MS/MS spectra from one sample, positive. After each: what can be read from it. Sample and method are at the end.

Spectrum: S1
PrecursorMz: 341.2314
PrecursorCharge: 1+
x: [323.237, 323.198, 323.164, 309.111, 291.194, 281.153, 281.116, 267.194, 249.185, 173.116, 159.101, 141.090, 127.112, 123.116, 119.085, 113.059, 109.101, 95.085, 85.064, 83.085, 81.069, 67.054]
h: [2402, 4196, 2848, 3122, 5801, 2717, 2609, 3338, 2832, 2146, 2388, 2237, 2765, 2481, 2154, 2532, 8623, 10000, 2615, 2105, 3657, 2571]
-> Low-mass fragments fit 173.116 C9H17O3+, 159.101 C8H15O3+, 123.116 C9H15+, 119.085 C9H11+, 113.059 C6H9O2+, 109.101 C8H13+, 95.085 C7H11+, 85.064 C5H9O+, 83.085 C6H11+, 81.069 C6H9+, 67.054 C5H7+. Formula candidates: C19H33O5+ 0.29. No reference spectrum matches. Observed at 9.2 min.

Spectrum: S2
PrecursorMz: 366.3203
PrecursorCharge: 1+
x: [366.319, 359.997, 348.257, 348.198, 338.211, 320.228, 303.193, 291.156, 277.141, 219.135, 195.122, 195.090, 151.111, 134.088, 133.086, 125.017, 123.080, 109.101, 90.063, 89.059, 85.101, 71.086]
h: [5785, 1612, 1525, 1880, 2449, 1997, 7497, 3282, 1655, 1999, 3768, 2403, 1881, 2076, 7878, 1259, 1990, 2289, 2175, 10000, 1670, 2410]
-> Low-mass fragments fit 133.086 C6H13O3+, 123.080 C8H11O+, 109.101 C8H13+, 89.059 C4H9O2+, 85.101 C6H13+, 71.086 C5H11+. Possible markers: 133.086 (polyethylene glycol unit), 89.059 (polyethylene glycol unit). No confident formula. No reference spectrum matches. Observed at 9.0 min.

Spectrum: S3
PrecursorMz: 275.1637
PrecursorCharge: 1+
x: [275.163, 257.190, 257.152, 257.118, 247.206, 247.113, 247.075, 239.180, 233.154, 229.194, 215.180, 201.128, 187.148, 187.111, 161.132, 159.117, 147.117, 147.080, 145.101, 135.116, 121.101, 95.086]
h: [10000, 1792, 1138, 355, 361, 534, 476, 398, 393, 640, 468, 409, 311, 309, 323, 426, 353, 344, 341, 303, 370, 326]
ion: ["precursor", null, "C17H21O2+ loss of H2O", null, null, null, null, null, "C15H21O2+ loss of C2H2O", null, null, null, "C14H19+ loss of C3H4O3", "C13H15O+ loss of C4H8O2", "C12H17+ loss of C5H6O3", "C12H15+ loss of C5H8O3", "C11H15+ loss of C6H8O3", "C10H11O+ loss of C7H12O2", "C11H13+ loss of C6H10O3", "C10H15+ loss of C7H8O3", "C9H13+ loss of C8H10O3", "C7H11+ loss of C10H12O3"]
-> Ion formula probably C17H23O3+. Confidence 0.82. Observed at 8.8 min.

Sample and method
Source given for the study: environmental samples
Acquired on: LTQ Orbitrap Elite
Material: sea spray aerosol on filter
Project: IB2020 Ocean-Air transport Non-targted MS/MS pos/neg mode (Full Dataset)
